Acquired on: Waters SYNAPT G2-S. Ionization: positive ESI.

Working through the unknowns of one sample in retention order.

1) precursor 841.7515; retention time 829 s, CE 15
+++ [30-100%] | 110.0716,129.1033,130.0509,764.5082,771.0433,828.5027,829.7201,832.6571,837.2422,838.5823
By mass alone: 130.0509 C5H8NO3+, 129.1033 C6H13N2O+, 110.0716 C5H8N3+. No confident formula. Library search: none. The spectrum may be mixed.

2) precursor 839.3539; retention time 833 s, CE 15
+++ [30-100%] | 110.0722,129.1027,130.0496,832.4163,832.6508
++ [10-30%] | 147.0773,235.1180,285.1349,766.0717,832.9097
By mass alone: 147.0773 C5H11N2O3+, 130.0496 C5H8NO3+, 129.1027 C6H13N2O+. No confident formula. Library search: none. The spectrum may be mixed.

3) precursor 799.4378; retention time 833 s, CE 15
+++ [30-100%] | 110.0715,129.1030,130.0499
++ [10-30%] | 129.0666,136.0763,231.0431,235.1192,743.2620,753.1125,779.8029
By mass alone: 136.0763 C8H10NO+, 130.0499 C5H8NO3+, 129.1030 C6H13N2O+, 129.0666 C5H9N2O2+, 110.0715 C5H8N3+. No confident formula. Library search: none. The spectrum may be mixed.

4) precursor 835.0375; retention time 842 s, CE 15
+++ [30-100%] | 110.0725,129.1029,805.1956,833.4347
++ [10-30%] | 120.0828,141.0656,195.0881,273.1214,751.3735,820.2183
By mass alone: 141.0656 C6H9N2O2+, 129.1029 C6H13N2O+. No confident formula. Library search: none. The spectrum may be mixed.

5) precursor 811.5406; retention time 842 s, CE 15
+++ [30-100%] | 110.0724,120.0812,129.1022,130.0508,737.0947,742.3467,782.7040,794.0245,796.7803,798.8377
By mass alone: 130.0508 C5H8NO3+, 120.0812 C8H10N+. No confident formula. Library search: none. The spectrum may be mixed.

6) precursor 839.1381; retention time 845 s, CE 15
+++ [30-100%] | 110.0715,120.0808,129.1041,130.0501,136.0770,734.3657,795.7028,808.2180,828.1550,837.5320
By mass alone: 130.0501 C5H8NO3+, 120.0808 C8H10N+, 110.0715 C5H8N3+. No confident formula. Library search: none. The spectrum may be mixed.

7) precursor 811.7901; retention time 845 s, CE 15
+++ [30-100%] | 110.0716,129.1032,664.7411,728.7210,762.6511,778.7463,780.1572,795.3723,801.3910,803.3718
By mass alone: 129.1032 C6H13N2O+, 110.0716 C5H8N3+. No confident formula. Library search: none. The spectrum may be mixed.

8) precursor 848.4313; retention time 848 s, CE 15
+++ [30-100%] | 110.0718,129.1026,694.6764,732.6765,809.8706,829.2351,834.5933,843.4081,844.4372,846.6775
By mass alone: 129.1026 C6H13N2O+. No confident formula. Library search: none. The spectrum may be mixed.

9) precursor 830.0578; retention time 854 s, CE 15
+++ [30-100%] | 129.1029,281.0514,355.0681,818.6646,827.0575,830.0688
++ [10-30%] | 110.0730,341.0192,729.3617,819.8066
By mass alone: 129.1029 C6H13N2O+. No confident formula. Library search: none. The spectrum may be mixed.

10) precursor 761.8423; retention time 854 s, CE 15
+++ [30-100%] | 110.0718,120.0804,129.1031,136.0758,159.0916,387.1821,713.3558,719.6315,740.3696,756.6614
By mass alone: 159.0916 C10H11N2+, 129.1031 C6H13N2O+, 120.0804 C8H10N+. No confident formula. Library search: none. The spectrum may be mixed.

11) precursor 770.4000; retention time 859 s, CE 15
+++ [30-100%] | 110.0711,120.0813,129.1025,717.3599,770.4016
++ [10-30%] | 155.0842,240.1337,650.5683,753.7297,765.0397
By mass alone: 129.1025 C6H13N2O+, 120.0813 C8H10N+, 110.0711 C5H8N3+. No confident formula. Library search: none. The spectrum may be mixed.

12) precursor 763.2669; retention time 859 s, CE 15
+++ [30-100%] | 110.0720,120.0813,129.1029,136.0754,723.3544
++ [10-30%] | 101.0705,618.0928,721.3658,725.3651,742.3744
By mass alone: 129.1029 C6H13N2O+, 120.0813 C8H10N+. No confident formula. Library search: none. The spectrum may be mixed.

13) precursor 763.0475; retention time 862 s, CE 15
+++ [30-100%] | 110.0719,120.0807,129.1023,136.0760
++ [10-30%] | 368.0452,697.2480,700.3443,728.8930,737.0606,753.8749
By mass alone: 136.0760 C8H10NO+, 120.0807 C8H10N+. No confident formula. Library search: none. The spectrum may be mixed.

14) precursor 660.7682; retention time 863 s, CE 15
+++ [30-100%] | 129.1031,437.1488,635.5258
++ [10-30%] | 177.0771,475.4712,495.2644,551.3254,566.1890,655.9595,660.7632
By mass alone: 129.1031 C6H13N2O+. No confident formula. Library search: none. The spectrum may be mixed.

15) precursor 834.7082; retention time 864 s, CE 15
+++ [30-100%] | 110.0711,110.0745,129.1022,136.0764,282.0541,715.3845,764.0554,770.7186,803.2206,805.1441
By mass alone: 136.0764 C8H10NO+, 110.0711 C5H8N3+. No confident formula. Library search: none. The spectrum may be mixed.

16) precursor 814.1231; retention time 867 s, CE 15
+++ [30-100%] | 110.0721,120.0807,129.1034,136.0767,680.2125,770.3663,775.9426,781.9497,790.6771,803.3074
By mass alone: 136.0767 C8H10NO+, 120.0807 C8H10N+. No confident formula. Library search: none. The spectrum may be mixed.

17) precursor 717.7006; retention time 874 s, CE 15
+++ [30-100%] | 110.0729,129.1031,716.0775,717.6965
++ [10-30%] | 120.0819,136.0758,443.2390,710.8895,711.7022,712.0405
By mass alone: 129.1031 C6H13N2O+, 120.0819 C8H10N+. No confident formula. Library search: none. The spectrum may be mixed.

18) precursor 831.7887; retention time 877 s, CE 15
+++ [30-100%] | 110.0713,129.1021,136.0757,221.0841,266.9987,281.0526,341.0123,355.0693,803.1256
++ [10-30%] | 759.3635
By mass alone: 110.0713 C5H8N3+. No confident formula. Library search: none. The spectrum may be mixed.

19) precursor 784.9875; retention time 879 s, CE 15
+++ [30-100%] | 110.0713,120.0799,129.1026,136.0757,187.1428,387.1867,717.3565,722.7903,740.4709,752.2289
By mass alone: 129.1026 C6H13N2O+, 110.0713 C5H8N3+. No confident formula. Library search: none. The spectrum may be mixed.

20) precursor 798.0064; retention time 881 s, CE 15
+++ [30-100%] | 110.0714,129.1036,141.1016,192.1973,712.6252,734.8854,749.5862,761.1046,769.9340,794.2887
By mass alone: 110.0714 C5H8N3+. No confident formula. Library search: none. The spectrum may be mixed.

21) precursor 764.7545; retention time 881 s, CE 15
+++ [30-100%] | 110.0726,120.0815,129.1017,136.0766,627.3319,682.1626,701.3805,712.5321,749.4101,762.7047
By mass alone: 136.0766 C8H10NO+, 120.0815 C8H10N+. No confident formula. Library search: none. The spectrum may be mixed.

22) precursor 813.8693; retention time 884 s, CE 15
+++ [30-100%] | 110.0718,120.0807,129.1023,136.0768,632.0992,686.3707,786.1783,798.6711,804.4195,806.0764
By mass alone: 136.0768 C8H10NO+, 120.0807 C8H10N+, 110.0718 C5H8N3+. No confident formula. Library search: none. The spectrum may be mixed.

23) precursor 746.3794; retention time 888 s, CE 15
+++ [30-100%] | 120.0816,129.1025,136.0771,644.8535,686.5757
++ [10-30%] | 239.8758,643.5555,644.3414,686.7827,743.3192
By mass alone: 129.1025 C6H13N2O+, 120.0816 C8H10N+. No confident formula. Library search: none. The spectrum may be mixed.

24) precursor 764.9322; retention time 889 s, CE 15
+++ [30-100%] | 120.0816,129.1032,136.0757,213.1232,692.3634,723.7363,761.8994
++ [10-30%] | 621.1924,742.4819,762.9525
By mass alone: 129.1032 C6H13N2O+, 120.0816 C8H10N+. No confident formula. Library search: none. The spectrum may be mixed.

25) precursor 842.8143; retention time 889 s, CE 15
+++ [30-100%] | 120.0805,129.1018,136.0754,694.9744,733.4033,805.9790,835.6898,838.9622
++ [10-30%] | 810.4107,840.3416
By mass alone: 120.0805 C8H10N+. No confident formula. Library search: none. The spectrum may be mixed.

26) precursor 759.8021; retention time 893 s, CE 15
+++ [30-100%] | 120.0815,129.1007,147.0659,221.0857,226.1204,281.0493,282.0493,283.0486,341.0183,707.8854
By mass alone: 120.0815 C8H10N+. No confident formula. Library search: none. The spectrum may be mixed.

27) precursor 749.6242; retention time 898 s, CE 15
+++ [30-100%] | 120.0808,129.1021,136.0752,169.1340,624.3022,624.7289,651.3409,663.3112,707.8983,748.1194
By mass alone: 169.1340 C9H17N2O+, 120.0808 C8H10N+. No confident formula. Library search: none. The spectrum may be mixed.

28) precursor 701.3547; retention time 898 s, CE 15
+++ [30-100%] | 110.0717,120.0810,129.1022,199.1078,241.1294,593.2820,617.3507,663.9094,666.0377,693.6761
By mass alone: 120.0810 C8H10N+, 110.0717 C5H8N3+. No confident formula. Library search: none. The spectrum may be mixed.

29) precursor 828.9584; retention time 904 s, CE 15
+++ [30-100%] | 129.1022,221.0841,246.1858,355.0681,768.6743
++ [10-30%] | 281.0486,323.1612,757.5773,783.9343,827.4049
No confident formula. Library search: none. The spectrum may be mixed.

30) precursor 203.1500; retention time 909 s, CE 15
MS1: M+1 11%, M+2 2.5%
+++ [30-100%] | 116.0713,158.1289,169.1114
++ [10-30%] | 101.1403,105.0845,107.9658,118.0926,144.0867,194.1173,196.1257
Losses from the precursor: CH3NO to 158.1289. By mass alone: 158.1289 C7H16N3O+, 116.0713 C5H10NO2+. No confident formula. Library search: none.
